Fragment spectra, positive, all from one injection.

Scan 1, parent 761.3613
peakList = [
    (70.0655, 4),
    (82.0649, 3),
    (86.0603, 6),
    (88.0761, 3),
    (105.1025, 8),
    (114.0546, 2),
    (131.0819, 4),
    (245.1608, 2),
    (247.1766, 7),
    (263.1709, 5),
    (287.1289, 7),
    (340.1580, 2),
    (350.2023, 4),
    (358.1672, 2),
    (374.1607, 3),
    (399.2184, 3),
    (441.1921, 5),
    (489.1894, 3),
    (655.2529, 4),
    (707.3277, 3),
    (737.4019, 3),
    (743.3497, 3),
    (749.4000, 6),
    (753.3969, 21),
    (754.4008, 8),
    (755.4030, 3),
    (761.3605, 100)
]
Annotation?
Losses from the precursor: H2O to 743.3497, 3 H2O to 707.3277. By mass alone: 114.0546 C5H8NO2+, 105.1025 C4H13N2O+, 88.0761 C4H10NO+, 86.0603 C4H8NO+, 82.0649 C5H8N+, 70.0655 C4H8N+. Possible markers: 70.0655 (proline immonium). It comes off at 3.5 min.

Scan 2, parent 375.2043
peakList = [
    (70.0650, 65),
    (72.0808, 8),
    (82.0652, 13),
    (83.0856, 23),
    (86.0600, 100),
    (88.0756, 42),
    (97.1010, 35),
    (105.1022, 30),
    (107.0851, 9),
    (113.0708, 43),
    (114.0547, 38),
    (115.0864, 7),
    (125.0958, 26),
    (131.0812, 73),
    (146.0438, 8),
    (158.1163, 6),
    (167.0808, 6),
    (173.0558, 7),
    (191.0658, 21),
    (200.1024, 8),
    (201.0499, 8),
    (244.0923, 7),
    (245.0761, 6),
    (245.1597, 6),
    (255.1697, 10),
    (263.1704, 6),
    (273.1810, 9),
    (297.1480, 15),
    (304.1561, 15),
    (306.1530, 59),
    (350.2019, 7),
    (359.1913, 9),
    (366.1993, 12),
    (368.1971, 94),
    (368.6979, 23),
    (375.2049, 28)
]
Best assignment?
By mass alone: 115.0864 C5H11N2O+, 114.0547 C5H8NO2+, 113.0708 C5H9N2O+, 107.0851 C8H11+, 105.1022 C4H13N2O+, 97.1010 C7H13+, 88.0756 C4H10NO+, 86.0600 C4H8NO+, 83.0856 C6H11+, 82.0652 C5H8N+, 72.0808 C4H10N+, 70.0650 C4H8N+. Possible markers: 70.0650 (proline immonium). It comes off at 3.4 min.

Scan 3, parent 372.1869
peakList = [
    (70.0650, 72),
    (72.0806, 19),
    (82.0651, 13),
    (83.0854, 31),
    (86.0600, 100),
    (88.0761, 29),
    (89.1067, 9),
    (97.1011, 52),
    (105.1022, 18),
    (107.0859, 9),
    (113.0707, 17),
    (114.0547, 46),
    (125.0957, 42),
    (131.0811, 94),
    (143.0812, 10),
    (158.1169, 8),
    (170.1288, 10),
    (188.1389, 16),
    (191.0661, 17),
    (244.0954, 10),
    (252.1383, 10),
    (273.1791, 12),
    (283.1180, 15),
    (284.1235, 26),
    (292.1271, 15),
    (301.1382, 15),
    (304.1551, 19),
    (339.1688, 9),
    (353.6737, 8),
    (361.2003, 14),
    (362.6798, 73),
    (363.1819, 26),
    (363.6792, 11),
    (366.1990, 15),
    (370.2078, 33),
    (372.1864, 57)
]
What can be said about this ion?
Best ion formula, uncertain: C15H26N5O6+. The call may need more than this one scan. (p = 0.59). It comes off at 3.5 min.
Candidates for C15H25N5O6 [M+H]+, with the chance of each: CC(NC(=O)C(N)CCC(N)=O)C(=O)N1CCCC1C(=O)NCC(=O)O (in silico) (0.10) | something else (0.90)
Fragment ions: m/z 372.1864 C15H26N5O6+ (precursor) | m/z 301.1382 C13H21N2O6+ (loss of C2H5N3) | m/z 292.1271 C14H18N3O4+ (loss of CH8N2O2) | m/z 284.1235 C12H18N3O5+ (loss of C3H8N2O) | m/z 191.0661 C6H11N2O5+ (loss of C9H15N3O) | m/z 188.1389 C8H18N3O2+ (loss of C7H8N2O4) | m/z 170.1288 C8H16N3O+ | m/z 158.1169 C8H16NO2+ | m/z 143.0812 C6H11N2O2+ | m/z 131.0811 C5H11N2O2+ | m/z 125.0957 C8H13O+ | m/z 114.0547 C5H8NO2+ | m/z 113.0707 C5H9N2O+ | m/z 107.0859 C8H11+ | m/z 105.1022 C4H13N2O+ | m/z 97.1011 C7H13+ | m/z 89.1067 C4H13N2+ | m/z 88.0761 C4H10NO+ | m/z 86.0600 C4H8NO+ | m/z 83.0854 C6H11+ | m/z 82.0651 C5H8N+ | m/z 72.0806 C4H10N+ | m/z 70.0650 C4H8N+

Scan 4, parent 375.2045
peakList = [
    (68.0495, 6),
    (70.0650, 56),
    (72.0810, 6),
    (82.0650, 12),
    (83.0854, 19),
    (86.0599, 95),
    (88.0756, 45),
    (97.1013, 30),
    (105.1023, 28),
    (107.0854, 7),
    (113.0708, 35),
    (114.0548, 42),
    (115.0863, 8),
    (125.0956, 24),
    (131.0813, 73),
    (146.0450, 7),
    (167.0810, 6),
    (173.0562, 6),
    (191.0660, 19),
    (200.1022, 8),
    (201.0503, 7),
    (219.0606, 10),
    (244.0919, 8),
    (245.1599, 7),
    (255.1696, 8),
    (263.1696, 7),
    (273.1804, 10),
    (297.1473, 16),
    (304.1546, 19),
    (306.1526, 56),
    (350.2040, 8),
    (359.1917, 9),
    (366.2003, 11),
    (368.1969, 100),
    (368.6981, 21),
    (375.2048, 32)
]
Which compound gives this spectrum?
By mass alone: 115.0863 C5H11N2O+, 114.0548 C5H8NO2+, 113.0708 C5H9N2O+, 107.0854 C8H11+, 105.1023 C4H13N2O+, 97.1013 C7H13+, 88.0756 C4H10NO+, 86.0599 C4H8NO+, 83.0854 C6H11+, 82.0650 C5H8N+, 72.0810 C4H10N+, 70.0650 C4H8N+, 68.0495 C4H6N+. Possible markers: 70.0650 (proline immonium). It comes off at 3.5 min.

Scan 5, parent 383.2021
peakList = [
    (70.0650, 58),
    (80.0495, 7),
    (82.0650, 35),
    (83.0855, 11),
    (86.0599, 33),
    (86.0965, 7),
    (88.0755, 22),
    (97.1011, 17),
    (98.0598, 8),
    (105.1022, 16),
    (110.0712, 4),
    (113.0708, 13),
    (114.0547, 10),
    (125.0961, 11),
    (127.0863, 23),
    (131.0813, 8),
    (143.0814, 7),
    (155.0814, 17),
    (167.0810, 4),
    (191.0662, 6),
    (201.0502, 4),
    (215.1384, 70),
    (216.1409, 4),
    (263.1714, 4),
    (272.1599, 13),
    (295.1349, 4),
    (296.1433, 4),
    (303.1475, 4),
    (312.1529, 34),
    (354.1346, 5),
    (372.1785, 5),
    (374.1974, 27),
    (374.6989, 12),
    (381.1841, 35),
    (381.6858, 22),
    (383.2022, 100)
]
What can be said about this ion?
By mass alone: 114.0547 C5H8NO2+, 113.0708 C5H9N2O+, 105.1022 C4H13N2O+, 97.1011 C7H13+, 88.0755 C4H10NO+, 86.0965 C5H12N+, 86.0599 C4H8NO+, 83.0855 C6H11+, 82.0650 C5H8N+, 80.0495 C5H6N+, 70.0650 C4H8N+. Possible markers: 70.0650 (proline immonium). It comes off at 3.5 min.

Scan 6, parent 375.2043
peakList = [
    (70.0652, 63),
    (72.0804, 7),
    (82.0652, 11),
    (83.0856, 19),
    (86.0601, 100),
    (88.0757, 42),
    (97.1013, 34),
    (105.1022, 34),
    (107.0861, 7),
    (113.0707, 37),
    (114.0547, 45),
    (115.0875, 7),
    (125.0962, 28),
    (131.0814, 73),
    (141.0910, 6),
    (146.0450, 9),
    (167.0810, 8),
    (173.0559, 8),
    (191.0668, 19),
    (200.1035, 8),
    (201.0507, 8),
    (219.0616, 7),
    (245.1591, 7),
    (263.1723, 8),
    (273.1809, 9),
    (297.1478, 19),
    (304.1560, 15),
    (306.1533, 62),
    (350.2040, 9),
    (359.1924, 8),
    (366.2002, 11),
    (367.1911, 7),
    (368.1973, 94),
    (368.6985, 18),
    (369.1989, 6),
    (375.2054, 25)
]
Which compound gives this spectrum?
By mass alone: 115.0875 C5H11N2O+, 114.0547 C5H8NO2+, 113.0707 C5H9N2O+, 107.0861 C8H11+, 105.1022 C4H13N2O+, 97.1013 C7H13+, 88.0757 C4H10NO+, 86.0601 C4H8NO+, 83.0856 C6H11+, 82.0652 C5H8N+, 72.0804 C4H10N+, 70.0652 C4H8N+. Possible markers: 70.0652 (proline immonium). It comes off at 3.4 min.

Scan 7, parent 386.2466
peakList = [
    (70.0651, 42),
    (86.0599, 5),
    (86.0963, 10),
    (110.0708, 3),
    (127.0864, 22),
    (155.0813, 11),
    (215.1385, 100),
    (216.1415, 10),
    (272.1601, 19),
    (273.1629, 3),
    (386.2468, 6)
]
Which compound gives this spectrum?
Likely formula C18H32N4O5 ([M+H]+, ion C18H33N4O5+). Likely class: Polypeptides. What was isolated is the M+1 isotope of that ion. (p = 0.93). It comes off at 3.5 min.

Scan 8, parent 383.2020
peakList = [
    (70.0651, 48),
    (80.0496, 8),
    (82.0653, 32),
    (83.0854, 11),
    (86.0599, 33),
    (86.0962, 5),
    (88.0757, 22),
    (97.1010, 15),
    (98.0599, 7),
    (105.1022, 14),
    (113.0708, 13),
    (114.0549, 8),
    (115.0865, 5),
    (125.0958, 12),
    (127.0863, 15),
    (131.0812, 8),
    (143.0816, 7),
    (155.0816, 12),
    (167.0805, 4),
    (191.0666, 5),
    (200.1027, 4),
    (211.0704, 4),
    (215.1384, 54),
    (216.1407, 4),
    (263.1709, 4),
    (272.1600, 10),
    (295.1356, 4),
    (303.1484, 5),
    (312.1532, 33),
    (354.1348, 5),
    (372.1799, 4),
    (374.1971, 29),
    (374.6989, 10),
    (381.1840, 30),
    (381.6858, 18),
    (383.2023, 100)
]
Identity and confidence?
By mass alone: 115.0865 C5H11N2O+, 114.0549 C5H8NO2+, 113.0708 C5H9N2O+, 105.1022 C4H13N2O+, 97.1010 C7H13+, 88.0757 C4H10NO+, 86.0962 C5H12N+, 86.0599 C4H8NO+, 83.0854 C6H11+, 82.0653 C5H8N+, 80.0496 C5H6N+, 70.0651 C4H8N+. Possible markers: 70.0651 (proline immonium). It comes off at 3.5 min.

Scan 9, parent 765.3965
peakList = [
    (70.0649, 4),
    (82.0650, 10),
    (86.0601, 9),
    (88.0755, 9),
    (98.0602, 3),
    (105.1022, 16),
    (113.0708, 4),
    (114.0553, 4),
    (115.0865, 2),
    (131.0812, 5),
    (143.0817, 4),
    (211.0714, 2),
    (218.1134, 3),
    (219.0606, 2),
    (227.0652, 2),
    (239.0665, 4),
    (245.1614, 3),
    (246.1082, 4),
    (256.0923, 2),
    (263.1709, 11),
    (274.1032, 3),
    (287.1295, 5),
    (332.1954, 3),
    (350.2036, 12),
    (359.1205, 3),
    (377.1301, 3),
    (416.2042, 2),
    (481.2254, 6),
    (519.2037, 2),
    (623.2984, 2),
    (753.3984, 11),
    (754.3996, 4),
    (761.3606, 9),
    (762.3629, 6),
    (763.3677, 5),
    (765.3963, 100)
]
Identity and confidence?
By mass alone: 115.0865 C5H11N2O+, 114.0553 C5H8NO2+, 113.0708 C5H9N2O+, 105.1022 C4H13N2O+, 98.0602 C5H8NO+, 88.0755 C4H10NO+, 86.0601 C4H8NO+, 82.0650 C5H8N+, 70.0649 C4H8N+. Possible markers: 70.0649 (proline immonium). It comes off at 3.5 min.

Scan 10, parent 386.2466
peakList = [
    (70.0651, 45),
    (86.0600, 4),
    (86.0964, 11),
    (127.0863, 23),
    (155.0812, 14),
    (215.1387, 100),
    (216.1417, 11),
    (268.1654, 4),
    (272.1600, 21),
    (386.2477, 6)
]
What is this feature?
Likely formula C18H32N4O5 ([M+H]+, ion C18H33N4O5+). Likely class: Polypeptides. What was isolated is the M+1 isotope of that ion. (p = 0.92). It comes off at 3.5 min.

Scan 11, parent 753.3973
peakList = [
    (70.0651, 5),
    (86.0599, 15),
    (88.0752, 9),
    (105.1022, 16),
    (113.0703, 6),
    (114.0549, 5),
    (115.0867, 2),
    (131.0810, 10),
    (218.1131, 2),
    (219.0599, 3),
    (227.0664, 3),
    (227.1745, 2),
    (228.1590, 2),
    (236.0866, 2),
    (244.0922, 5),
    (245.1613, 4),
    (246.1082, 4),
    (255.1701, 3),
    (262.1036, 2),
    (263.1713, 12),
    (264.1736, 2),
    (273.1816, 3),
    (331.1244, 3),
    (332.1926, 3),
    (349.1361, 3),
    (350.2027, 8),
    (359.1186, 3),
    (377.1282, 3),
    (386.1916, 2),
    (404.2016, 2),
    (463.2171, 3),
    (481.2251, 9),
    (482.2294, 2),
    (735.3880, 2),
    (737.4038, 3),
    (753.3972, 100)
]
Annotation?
Tentative formulas, best first: C34H61N2O16+ (100% of fragment height). Losses from the precursor: H2O to 735.3880. By mass alone: 131.0810 C5H11N2O2+, 115.0867 C5H11N2O+, 114.0549 C5H8NO2+, 113.0703 C5H9N2O+, 105.1022 C4H13N2O+, 88.0752 C4H10NO+, 86.0599 C4H8NO+, 70.0651 C4H8N+. Possible markers: 70.0651 (proline immonium). It comes off at 3.4 min.

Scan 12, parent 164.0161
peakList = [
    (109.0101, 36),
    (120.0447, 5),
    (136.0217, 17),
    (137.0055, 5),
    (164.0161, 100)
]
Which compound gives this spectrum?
Likely formula C8H5NOS ([M+H]+, ion C8H6NOS+). (p = 0.82). It comes off at 3.5 min.
Candidates for C8H5NOS [M+H]+, with the chance of each: cyclohepta[d][1,3]thiazol-8-one, O=c1ccccc2ncsc12 (0.05) | 3,1-benzoxazine-4-thione, S=c1ocnc2ccccc12 (0.05) | O=c1ccccc2cnsc12 (in silico) (0.03) | something else (0.87)
Fragment ions: m/z 164.0161 C8H6NOS+ (precursor) | m/z 137.0055 C7H5OS+ (loss of HCN) | m/z 136.0217 C7H6NS+ (loss of CO) | m/z 120.0447 C7H6NO+ (loss of CS) | m/z 109.0101 C6H5S+ (loss of C2HNO)

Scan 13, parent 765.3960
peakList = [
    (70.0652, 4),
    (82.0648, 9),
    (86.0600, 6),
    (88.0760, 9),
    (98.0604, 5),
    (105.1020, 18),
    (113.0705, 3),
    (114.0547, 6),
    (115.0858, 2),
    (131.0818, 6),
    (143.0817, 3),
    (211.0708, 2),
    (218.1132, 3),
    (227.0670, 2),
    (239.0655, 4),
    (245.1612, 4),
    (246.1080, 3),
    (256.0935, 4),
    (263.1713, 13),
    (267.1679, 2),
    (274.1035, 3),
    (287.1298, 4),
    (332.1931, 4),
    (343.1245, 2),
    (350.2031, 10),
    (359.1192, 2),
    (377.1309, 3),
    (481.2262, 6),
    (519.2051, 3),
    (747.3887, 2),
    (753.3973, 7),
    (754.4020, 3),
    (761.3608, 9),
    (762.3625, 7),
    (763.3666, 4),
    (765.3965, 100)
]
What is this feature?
Losses from the precursor: H2O to 747.3887. By mass alone: 115.0858 C5H11N2O+, 114.0547 C5H8NO2+, 113.0705 C5H9N2O+, 105.1020 C4H13N2O+, 98.0604 C5H8NO+, 88.0760 C4H10NO+, 86.0600 C4H8NO+, 82.0648 C5H8N+, 70.0652 C4H8N+. Possible markers: 70.0652 (proline immonium). It comes off at 3.5 min.

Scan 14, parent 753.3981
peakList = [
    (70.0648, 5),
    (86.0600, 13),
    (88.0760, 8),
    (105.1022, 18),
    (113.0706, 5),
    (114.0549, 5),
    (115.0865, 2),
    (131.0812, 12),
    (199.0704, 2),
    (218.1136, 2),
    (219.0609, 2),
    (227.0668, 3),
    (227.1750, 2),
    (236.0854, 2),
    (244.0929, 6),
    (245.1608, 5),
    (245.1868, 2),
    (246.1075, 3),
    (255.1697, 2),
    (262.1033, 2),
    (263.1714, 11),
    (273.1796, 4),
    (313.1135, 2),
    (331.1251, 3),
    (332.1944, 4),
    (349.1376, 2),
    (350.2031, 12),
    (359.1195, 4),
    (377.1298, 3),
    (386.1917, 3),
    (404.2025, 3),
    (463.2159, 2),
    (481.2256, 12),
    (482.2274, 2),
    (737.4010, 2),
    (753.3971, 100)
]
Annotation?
Tentative formulas, best first: C34H61N2O16+ (100% of fragment height). By mass alone: 115.0865 C5H11N2O+, 114.0549 C5H8NO2+, 113.0706 C5H9N2O+, 105.1022 C4H13N2O+, 88.0760 C4H10NO+, 86.0600 C4H8NO+, 70.0648 C4H8N+. Possible markers: 70.0648 (proline immonium). It comes off at 3.4 min.

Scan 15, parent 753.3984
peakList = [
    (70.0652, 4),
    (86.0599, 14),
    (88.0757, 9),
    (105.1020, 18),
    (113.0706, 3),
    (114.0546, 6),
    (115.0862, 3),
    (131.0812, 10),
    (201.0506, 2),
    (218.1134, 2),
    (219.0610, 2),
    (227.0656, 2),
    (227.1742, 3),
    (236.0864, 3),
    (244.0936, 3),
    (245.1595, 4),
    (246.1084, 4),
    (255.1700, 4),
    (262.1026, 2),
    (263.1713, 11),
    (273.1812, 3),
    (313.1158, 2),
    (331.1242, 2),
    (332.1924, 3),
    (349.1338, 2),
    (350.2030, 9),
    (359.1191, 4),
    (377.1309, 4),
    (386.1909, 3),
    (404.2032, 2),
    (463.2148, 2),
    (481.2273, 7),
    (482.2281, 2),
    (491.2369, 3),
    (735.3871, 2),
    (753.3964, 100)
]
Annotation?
Losses from the precursor: H2O to 735.3871. By mass alone: 115.0862 C5H11N2O+, 114.0546 C5H8NO2+, 113.0706 C5H9N2O+, 105.1020 C4H13N2O+, 88.0757 C4H10NO+, 86.0599 C4H8NO+, 70.0652 C4H8N+. Possible markers: 70.0652 (proline immonium). It comes off at 3.4 min.

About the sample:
Source: Burkholderia cenocepacia
Mass spectrometer: impact II
Preparation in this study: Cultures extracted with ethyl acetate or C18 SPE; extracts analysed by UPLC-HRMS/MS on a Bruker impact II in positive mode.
Extract: C18 SPE
Genotype: wild type
Medium: M9 minimal medium
Method: positive mode, impact II
Strain: J2315
Dataset: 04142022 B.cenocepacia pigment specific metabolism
